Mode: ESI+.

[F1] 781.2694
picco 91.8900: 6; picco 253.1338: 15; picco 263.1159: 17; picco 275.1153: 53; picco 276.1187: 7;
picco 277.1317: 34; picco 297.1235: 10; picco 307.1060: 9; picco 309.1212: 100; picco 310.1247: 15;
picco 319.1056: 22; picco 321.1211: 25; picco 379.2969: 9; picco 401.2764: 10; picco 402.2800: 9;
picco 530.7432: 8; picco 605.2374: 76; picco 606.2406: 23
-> Likely formula C39H42N4O12 ([M+Na]+, ion C39H42N4NaO12+). Likely class: Tetrapyrroles and derivatives. Another ion of the same compound would help confirm this. Retention time: 3.9 min.

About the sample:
Species: Homo sapiens
MS platform: Q Exactive
Preparation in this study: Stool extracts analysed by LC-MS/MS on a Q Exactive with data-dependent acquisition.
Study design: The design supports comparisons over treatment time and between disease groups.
Time: week 14
Clinical group: Crohn's disease
Material: feces
Data set: Untargeted Metabolomics Samples UCSD
Keywords: untargeted metabolomics, LCMS
